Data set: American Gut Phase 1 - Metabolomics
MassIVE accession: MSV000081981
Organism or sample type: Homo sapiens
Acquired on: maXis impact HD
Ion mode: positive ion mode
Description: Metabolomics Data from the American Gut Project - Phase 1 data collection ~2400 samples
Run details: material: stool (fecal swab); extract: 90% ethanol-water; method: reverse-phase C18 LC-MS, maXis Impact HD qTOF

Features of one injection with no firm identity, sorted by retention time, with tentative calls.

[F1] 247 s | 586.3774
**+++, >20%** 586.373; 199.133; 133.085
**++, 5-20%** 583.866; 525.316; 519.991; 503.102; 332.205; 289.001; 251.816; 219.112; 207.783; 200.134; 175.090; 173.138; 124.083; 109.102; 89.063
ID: Ion C27H56NO12+, likely [M+NH4]+ of C27H52O12; structure open. This scan alone may not settle the call. Estimated probability 0.72.
Assigned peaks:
- 109.102 C8H13+
- 133.085 C6H13O3+
- 199.133 C11H19O3+
- 586.373 precursor

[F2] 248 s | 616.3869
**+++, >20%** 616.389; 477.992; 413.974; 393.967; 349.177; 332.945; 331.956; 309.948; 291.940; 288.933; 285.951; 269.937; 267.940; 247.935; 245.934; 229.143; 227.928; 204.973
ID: Tentative composition C28H58NO13+. This scan alone may not settle the call. Much of the strong signal is not assigned to this ion.

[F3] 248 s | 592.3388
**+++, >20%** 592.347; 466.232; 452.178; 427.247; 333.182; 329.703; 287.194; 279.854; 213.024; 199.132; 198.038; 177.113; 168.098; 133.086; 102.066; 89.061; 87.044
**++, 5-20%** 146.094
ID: Fragments with one fitting formula: 133.086 C6H13O3+, 87.044 C4H7O2+. Formula: undetermined. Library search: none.

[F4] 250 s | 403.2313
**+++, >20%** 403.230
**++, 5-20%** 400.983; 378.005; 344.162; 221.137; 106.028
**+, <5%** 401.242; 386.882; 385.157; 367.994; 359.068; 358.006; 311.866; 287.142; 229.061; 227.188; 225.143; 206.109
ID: Tentative composition C24H35O3S+. This scan alone may not settle the call.

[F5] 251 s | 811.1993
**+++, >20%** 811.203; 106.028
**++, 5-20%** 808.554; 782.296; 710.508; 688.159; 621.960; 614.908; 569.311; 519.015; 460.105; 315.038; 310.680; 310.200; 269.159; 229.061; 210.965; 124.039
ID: Ion C42H31N6O12+, likely [M+H]+ of C42H30N6O12; structure open.

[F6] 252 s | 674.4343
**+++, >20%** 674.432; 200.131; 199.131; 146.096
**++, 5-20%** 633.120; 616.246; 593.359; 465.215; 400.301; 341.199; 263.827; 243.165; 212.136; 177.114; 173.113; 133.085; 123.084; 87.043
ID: Tentative composition C31H64NO14+. This scan alone may not settle the call.

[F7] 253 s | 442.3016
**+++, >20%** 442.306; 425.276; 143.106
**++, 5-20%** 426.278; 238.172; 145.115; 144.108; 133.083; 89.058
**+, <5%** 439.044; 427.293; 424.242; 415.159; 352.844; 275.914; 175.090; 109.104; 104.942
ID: Mass differences fit NH3 to 425.276. Formula: undetermined. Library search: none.

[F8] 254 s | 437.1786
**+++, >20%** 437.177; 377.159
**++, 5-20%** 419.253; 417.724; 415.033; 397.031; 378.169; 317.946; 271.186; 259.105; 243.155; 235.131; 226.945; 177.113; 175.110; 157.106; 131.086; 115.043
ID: Tentative composition C20H30NaO9+.

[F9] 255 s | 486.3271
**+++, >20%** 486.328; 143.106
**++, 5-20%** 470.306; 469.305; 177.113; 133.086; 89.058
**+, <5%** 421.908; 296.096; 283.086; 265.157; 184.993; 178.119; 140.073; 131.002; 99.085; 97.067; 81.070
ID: Tentative composition C22H48NO10+. This ion alone may not settle the call. Estimated probability 0.87.
Assigned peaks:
- 81.070 C6H9+
- 133.086 C6H13O3+
- 143.106 C8H15O2+
- 486.328 precursor

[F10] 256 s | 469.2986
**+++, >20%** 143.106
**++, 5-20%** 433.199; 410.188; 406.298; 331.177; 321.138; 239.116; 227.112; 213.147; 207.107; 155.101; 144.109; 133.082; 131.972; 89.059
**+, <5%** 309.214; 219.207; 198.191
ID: Composition C22H45O10+; not identified further. This scan alone may not settle the call. Estimated probability 0.93.
Assigned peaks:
- 89.059 C4H9O2+
- 143.106 C8H15O2+
- 227.112 C8H19O7+

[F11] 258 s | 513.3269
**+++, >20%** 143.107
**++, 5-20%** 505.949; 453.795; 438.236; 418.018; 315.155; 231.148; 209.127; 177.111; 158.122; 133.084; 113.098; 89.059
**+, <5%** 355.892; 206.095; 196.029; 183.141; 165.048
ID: Tentative composition C24H49O11+. Estimated probability 0.83.
Assigned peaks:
- 89.059 C4H9O2+
- 143.107 C8H15O2+
- 177.111 C8H17O4+

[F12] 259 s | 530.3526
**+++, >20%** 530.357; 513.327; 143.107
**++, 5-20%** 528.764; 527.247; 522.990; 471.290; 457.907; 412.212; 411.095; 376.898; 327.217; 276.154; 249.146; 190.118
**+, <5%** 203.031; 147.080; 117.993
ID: Composition C24H52NO11+; not identified further. This scan alone may not settle the call.

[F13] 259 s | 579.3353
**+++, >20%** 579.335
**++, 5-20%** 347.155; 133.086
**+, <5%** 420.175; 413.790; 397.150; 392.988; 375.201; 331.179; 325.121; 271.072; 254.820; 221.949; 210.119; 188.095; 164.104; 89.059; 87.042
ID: Composition C26H52NaO12+; not identified further. This ion alone may not settle the call.

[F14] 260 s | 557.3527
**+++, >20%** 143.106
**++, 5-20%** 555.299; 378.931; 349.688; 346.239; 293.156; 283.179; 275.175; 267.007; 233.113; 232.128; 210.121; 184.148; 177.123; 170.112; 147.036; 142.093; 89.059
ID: Composition C26H53O12+; not identified further. This scan alone may not settle the call. Estimated probability 0.96.
Assigned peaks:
- 89.059 C4H9O2+
- 143.106 C8H15O2+

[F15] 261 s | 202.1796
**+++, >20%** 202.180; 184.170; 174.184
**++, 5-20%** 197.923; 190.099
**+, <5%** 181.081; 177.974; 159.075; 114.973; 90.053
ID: Ion C11H24NO2+, likely [M+H]+ of C11H23NO2; structure open.

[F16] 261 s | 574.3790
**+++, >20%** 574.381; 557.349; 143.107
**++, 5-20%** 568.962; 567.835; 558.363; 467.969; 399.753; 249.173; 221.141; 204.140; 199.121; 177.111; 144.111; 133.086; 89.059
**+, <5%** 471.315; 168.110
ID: Tentatively CCCCCC(=O)OCCOCCOCCOCCOCCOCCOCCOCCOCCOCCO (C26H52O12, [M+NH4]+). Estimated probability 0.65.
Possible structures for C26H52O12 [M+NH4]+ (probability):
- CCCCCC(=O)OCCOCCOCCOCCOCCOCCOCCOCCOCCOCCO: 0.65
- CCC(C)(C)C(=O)OCCOCCOCCOCCOCCOCCOCCOCCOCCOCCO: 0.04
- not listed: 0.31
Assigned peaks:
- 89.059 C4H9O2+
- 133.086 C6H13O3+
- 143.107 C8H15O2+
- 177.111 C8H17O4+
- 471.315 C22H47O10+
- 557.349 C26H53O12+ loss of NH3
- 574.381 precursor

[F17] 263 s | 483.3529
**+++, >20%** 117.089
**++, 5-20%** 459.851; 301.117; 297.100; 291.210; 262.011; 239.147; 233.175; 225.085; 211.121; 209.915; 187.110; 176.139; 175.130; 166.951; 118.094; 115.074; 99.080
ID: Composition C24H51O9+; not identified further. Much of the strong signal is not assigned to this ion.

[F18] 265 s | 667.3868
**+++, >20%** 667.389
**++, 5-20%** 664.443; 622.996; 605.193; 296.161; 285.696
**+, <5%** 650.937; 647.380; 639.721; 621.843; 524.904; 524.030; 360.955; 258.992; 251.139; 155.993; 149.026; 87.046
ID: Composition C30H60NaO14+; not identified further. This ion alone may not settle the call.

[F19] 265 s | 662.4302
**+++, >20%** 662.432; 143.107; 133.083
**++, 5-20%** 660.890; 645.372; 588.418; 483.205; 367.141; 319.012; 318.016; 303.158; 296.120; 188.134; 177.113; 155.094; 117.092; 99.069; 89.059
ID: Composition C30H64NO14+; not identified further. This scan alone may not settle the call. Estimated probability 0.95.
Assigned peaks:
- 89.059 C4H9O2+
- 143.107 C8H15O2+
- 177.113 C8H17O4+
- 303.158 C18H23O4+
- 662.432 precursor

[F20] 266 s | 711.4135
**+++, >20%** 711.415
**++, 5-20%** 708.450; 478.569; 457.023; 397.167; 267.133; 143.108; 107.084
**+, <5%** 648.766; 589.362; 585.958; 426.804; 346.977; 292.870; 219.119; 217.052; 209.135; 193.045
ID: Tentative composition C32H64NaO15+. This ion alone may not settle the call.

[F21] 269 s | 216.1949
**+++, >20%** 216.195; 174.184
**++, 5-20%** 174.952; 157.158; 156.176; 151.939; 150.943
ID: Composition C12H26NO2+; not identified further. This scan alone may not settle the call.

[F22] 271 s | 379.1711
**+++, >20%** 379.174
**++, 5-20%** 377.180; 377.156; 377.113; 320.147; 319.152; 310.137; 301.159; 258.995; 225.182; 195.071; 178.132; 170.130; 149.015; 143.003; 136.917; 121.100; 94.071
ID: Tentative composition C18H28NaO7+. This scan alone may not settle the call.

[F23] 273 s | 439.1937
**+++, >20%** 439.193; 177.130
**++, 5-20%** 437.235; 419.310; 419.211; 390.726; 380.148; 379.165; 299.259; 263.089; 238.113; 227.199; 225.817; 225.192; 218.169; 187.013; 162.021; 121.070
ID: Tentative composition C20H32NaO9+. This scan alone may not settle the call.

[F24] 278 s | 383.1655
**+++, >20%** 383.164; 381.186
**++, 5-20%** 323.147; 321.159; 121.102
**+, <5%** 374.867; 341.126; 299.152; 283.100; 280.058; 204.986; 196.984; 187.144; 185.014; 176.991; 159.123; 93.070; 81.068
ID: Tentative composition C17H28NaO8+. This scan alone may not settle the call.

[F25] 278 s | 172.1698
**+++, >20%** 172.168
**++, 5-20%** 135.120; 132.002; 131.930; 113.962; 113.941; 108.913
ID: Tentative composition C10H22NO+.
